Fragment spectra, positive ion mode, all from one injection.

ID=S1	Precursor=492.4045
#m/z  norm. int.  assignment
85.1012  6  C6H13+
102.1277  100  C6H16N+
492.4053  10  C30H54NO4+ (precursor)
Result: Tentative composition C30H54NO4+. tR 6.1 min. Collision energy 21.

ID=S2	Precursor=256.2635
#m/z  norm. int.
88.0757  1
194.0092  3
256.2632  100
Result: Composition C16H34NO+; not identified further. A better scan would help confirm this. tR 6.1 min. Collision energy 21.

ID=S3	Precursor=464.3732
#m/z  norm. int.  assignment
74.0964  100  C4H12N+
464.3735  9  C28H50NO4+ (precursor)
Result: Tentative composition C28H50NO4+. tR 6.1 min. Collision energy 21.

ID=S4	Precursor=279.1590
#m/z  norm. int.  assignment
57.0699  7  C4H9+
71.0855  8  C5H11+
149.0232  100  C8H5O3+
167.0339  38  C8H7O4+
279.1588  6  C16H23O4+ (precursor)
Result: Tentatively MEHP, CCCCC(CC)COC(=O)c1ccccc1C(=O)O (C16H22O4, [M+H]+). Class: Benzene and substituted derivatives. tR 6.1 min. Collision energy 21.
Ranked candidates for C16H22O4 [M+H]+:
- 0.67 MEHP, CCCCC(CC)COC(=O)c1ccccc1C(=O)O
- 0.04 Octyl hydrogen phthalate, CCCCCCCCOC(=O)c1ccccc1C(=O)O
- 0.29 other

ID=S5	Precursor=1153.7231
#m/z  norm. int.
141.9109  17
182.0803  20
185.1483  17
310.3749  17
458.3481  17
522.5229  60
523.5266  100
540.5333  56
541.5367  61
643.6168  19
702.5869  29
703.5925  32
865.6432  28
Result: Composition C57H105N2O21+; not identified further. A better scan would help confirm this. Much of the strong signal is not assigned to this ion. tR 6.1 min. Collision energy 21.

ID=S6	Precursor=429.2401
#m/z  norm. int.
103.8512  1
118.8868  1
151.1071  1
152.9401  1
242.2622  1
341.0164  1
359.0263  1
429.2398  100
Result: Reads as siloxane background ion. A better scan would help confirm this. tR 6.1 min. Collision energy 21.

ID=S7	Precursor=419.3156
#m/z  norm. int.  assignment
55.9787  10
57.0699  27  C4H9+
71.0855  100  C5H11+
85.1011  49  C6H13+
127.1480  11  C9H19+
149.0234  35  C8H5O3+
177.7922  11
203.0861  58
231.8832  12
419.3159  37  C26H43O4+ (precursor)
Result: C26H43O4+; most likely C26H42O4 as [M+H]+. No structure assigned. Class: Benzene and substituted derivatives. tR 6.1 min. Collision energy 21.
Ranked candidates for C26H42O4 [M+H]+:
- 0.30 Diisononyl phthalate, CC(C)CCCCCCOC(=O)c1ccccc1C(=O)OCCCCCCC(C)C
- 0.08 Bis(3,5,5-trimethylhexyl) phthalate, CC(CCOC(=O)c1ccccc1C(=O)OCCC(C)CC(C)(C)C)CC(C)(C)C
- 0.06 Maxacalcitol, C=C1C(=CC=C2CCCC3(C)C2CCC3C(C)OCCC(C)(C)O)CC(O)CC1O
- 0.04 bis(2,4-dimethylheptyl) benzene-1,2-dicarboxylate, CCCC(C)CC(C)COC(=O)c1ccccc1C(=O)OCC(C)CC(C)CCC
- 0.03 CC(C)CCCCCCCOC(=O)c1ccccc1C(=O)OCCCCCC(C)C
- 0.49 other

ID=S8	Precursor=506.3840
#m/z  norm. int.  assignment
53.8922  23
58.0651  26  C3H8N+
88.1121  66  C5H14N+
102.1277  100  C6H16N+
116.1069  66  C6H14NO+
199.1245  24
283.0448  28
377.9538  29
462.1651  27
Result: Tentative composition C30H52NO5+. tR 6.1 min. Collision energy 21.

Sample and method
Organism: Homo sapiens; human cytomegalovirus
MS platform: Thermo Orbitrap Exploris 240
Study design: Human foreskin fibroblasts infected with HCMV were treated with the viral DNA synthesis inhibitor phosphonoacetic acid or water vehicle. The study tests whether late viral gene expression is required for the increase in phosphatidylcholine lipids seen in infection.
Sample: material: cultured primary fibroblast cells; treatment: HCMV infection with phosphonoacetic acid; time: 72 hours post infection; method: positive mode, reversed phase C18; strain: primary human foreskin fibroblasts (HFF); dose: 100 ug/mL
Title: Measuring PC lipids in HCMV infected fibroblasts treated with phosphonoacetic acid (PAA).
